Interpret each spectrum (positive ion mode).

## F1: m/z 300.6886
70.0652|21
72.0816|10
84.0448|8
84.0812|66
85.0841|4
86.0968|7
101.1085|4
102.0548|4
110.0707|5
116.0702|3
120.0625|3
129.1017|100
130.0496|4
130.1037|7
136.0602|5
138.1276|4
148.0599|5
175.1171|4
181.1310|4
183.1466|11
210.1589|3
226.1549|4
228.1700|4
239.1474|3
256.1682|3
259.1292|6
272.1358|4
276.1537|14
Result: Fragments with one fitting formula: 86.0968 C5H12N+, 84.0812 C5H10N+, 84.0448 C4H6NO+, 70.0652 C4H8N+. tR 2.5 min.

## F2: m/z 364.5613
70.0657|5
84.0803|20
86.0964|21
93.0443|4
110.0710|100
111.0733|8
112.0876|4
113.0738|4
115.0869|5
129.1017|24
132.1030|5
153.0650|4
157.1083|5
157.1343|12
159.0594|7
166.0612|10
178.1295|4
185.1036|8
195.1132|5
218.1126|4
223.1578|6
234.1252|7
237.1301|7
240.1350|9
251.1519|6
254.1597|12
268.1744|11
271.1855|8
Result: Fragments with one fitting formula: 157.1083 C6H13N4O+, 110.0710 C5H8N3+, 86.0964 C5H12N+, 84.0803 C5H10N+, 70.0657 C4H8N+. tR 2.4 min.

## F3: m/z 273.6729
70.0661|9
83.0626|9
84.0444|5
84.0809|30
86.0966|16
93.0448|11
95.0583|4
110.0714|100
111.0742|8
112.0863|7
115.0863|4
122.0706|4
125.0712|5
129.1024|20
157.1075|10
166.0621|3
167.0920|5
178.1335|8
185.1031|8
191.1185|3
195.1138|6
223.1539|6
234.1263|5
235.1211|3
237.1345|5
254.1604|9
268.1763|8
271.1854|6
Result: Not annotated. tR 2.4 min.

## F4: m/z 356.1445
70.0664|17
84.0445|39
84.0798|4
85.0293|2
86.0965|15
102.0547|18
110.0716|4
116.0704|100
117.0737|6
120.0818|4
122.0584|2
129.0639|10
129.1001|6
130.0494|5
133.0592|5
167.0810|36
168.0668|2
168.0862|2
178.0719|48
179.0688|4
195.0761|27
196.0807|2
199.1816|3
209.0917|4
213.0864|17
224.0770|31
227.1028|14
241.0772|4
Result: Ion formula C15H22N3O7+; adduct and structure open. This scan alone may not settle the call. (p = 0.96). tR 2.4 min.
Chance of each structure: Glu-Glu-Pro, NC(CCC(=O)O)C(=O)NC(CCC(=O)O)C(=O)N1CCCC1C(=O)O as [M+H-H2O]+, p=0.16 | O=C(O)CCC(NC(=O)C1CCC(=O)N1)C(=O)N1CCCC1C(=O)O as [M+H]+ (in silico), p=0.12 | none of these, p=0.72
Assigned peaks: 84.0445: C4H6NO+ | 84.0798: C5H10N+ | 86.0965: C5H12N+ | 102.0547: C4H8NO2+ | 110.0716: C5H8N3+ | 116.0704: C5H10NO2+ | 130.0494: C5H8NO3+ | 167.0810: C8H11N2O2+ (C7H11NO5 lost) | 178.0719: C6H12NO5+ (C9H10N2O2 lost) | 195.0761: C9H11N2O3+ (C6H11NO4 lost) | 209.0917: C10H13N2O3+ (C5H9NO4 lost) | 213.0864: C9H13N2O4+ (C6H9NO3 lost) | 224.0770: C7H14NO7+ (C8H8N2 lost) | 227.1028: C10H15N2O4+ (C5H7NO3 lost)

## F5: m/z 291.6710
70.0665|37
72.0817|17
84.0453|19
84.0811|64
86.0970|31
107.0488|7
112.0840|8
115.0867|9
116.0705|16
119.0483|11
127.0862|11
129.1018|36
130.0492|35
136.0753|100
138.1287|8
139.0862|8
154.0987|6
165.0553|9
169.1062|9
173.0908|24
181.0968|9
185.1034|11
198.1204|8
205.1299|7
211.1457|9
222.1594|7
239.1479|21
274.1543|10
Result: Fragments with one fitting formula: 86.0970 C5H12N+, 84.0811 C5H10N+. tR 2.4 min.

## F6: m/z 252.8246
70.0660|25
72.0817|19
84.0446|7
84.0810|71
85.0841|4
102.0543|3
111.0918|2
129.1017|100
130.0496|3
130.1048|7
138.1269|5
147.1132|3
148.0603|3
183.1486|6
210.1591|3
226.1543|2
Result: No confident match or formula. tR 2.5 min.

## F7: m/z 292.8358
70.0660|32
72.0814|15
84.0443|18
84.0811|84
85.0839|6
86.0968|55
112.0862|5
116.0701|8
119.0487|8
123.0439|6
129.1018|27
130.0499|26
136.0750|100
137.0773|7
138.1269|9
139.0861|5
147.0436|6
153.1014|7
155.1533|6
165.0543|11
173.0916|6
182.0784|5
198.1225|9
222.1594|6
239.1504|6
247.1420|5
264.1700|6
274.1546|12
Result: Fragments with one fitting formula: 86.0968 C5H12N+, 84.0811 C5H10N+, 84.0443 C4H6NO+, 72.0814 C4H10N+. tR 2.4 min.

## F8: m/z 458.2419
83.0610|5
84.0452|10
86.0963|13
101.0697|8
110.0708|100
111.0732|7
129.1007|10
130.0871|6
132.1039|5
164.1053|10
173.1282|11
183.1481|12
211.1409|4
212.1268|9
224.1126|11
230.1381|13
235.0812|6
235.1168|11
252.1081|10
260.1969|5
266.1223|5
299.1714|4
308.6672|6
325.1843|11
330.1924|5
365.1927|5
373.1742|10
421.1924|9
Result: Fragments with one fitting formula: 110.0708 C5H8N3+, 86.0963 C5H12N+. tR 2.5 min.

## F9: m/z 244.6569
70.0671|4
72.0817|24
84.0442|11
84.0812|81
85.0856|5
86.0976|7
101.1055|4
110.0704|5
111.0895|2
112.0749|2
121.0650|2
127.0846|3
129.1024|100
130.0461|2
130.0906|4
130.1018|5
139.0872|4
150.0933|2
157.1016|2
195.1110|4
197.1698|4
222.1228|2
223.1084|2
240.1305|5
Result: Not annotated. tR 2.5 min.

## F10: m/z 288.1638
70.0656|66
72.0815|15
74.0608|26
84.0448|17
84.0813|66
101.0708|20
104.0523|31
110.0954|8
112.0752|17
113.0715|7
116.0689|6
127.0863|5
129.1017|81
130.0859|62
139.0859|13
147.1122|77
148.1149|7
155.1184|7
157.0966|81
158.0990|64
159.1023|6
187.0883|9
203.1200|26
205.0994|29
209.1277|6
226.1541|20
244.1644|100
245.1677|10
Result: Fragments with one fitting formula: 147.1122 C6H15N2O2+, 101.0708 C4H9N2O+, 84.0813 C5H10N+, 84.0448 C4H6NO+, 70.0656 C4H8N+. tR 2.5 min.

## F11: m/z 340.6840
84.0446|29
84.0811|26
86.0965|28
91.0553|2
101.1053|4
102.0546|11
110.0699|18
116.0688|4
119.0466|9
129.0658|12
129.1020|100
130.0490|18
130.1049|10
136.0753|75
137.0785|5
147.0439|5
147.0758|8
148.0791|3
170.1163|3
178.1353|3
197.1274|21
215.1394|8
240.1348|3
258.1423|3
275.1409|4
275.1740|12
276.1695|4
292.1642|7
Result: Fragments with one fitting formula: 129.1020 C6H13N2O+, 129.0658 C5H9N2O2+, 102.0546 C4H8NO2+, 86.0965 C5H12N+, 84.0811 C5H10N+, 84.0446 C4H6NO+. tR 2.3 min.

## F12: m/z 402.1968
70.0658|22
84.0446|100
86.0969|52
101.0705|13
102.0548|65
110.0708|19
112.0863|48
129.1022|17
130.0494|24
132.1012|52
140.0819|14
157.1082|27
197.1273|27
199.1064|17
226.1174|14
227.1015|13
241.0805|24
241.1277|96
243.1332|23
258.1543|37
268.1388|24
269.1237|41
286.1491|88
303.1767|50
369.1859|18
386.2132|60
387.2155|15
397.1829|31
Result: Fragments with one fitting formula: 157.1082 C6H13N4O+, 140.0819 C6H10N3O+, 130.0494 C5H8NO3+, 129.1022 C6H13N2O+, 112.0863 C5H10N3+, 110.0708 C5H8N3+, 102.0548 C4H8NO2+, 101.0705 C4H9N2O+, 86.0969 C5H12N+, 84.0446 C4H6NO+, 70.0658 C4H8N+. tR 2.5 min.

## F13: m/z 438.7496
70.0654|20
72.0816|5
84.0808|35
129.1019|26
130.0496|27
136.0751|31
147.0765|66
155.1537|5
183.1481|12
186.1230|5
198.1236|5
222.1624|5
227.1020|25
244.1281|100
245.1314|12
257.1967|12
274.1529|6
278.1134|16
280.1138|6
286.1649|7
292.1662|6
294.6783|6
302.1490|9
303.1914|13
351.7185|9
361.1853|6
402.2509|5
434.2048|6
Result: Fragments with one fitting formula: 155.1537 C9H19N2+, 147.0765 C5H11N2O3+, 130.0496 C5H8NO3+, 84.0808 C5H10N+, 70.0654 C4H8N+. tR 2.4 min.

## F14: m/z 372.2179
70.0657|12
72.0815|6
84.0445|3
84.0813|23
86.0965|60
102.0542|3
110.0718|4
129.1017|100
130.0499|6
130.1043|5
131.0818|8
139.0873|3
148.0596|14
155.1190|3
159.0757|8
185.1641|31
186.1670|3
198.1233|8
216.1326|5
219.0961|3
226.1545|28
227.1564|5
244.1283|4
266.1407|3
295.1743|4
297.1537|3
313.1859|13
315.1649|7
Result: Fragments with one fitting formula: 159.0757 C6H11N2O3+, 131.0818 C5H11N2O2+, 130.0499 C5H8NO3+, 86.0965 C5H12N+, 84.0813 C5H10N+, 72.0815 C4H10N+, 70.0657 C4H8N+. tR 2.5 min.

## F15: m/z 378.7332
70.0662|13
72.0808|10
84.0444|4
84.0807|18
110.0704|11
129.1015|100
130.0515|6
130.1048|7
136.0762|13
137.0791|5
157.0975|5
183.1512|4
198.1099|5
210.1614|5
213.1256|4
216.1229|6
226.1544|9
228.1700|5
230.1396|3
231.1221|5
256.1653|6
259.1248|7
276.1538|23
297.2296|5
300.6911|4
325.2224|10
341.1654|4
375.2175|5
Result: Fragments with one fitting formula: 136.0762 C8H10NO+, 84.0807 C5H10N+, 72.0808 C4H10N+. tR 2.5 min.

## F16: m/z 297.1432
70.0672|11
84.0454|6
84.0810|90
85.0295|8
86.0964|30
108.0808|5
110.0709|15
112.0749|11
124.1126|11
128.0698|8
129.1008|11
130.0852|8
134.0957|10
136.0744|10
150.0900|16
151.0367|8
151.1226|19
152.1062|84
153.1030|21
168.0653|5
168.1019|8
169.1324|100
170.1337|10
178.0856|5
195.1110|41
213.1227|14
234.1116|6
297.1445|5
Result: Fragments with one fitting formula: 168.0653 C8H10NO3+, 151.1226 C9H15N2+, 134.0957 C9H12N+, 124.1126 C8H14N+, 110.0709 C5H8N3+, 108.0808 C7H10N+, 86.0964 C5H12N+, 84.0810 C5H10N+. tR 2.5 min.

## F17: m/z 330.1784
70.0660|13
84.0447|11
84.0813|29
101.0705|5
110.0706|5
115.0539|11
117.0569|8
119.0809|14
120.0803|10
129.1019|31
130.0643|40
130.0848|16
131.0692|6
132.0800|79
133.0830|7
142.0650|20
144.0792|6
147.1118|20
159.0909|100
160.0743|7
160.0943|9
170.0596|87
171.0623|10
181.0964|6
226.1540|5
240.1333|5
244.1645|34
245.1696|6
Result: Fragments with one fitting formula: 159.0909 C10H11N2+, 132.0800 C9H10N+, 120.0803 C8H10N+, 119.0809 C4H11N2O2+, 115.0539 C9H7+, 110.0706 C5H8N3+, 101.0705 C4H9N2O+, 84.0813 C5H10N+, 84.0447 C4H6NO+. tR 2.5 min.

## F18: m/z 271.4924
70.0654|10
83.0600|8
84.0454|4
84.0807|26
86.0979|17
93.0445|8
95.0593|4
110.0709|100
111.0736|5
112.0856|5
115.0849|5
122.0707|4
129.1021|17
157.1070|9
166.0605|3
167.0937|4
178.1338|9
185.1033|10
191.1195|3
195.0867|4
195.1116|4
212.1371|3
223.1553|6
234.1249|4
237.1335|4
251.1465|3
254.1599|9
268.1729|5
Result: Fragments with one fitting formula: 70.0654 C4H8N+. tR 2.4 min.

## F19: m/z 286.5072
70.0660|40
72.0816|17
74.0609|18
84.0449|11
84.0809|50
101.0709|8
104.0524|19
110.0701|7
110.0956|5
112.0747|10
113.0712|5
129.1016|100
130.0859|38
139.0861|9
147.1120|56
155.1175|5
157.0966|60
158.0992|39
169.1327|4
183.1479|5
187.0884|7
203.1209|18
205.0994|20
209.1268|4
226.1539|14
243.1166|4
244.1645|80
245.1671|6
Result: Fragments with one fitting formula: 84.0809 C5H10N+, 84.0449 C4H6NO+. tR 2.5 min.

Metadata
Source given for the study: food metagenome
Mass spectrometer: maXis
Preparation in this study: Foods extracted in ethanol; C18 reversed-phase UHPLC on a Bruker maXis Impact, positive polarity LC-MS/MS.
Run details: dose: 10x dilution; method: C18 RP-UHPLC, positive mode, maXis Impact; material: food; extract: ethanol
Dataset: FOOD Project - Plate 1
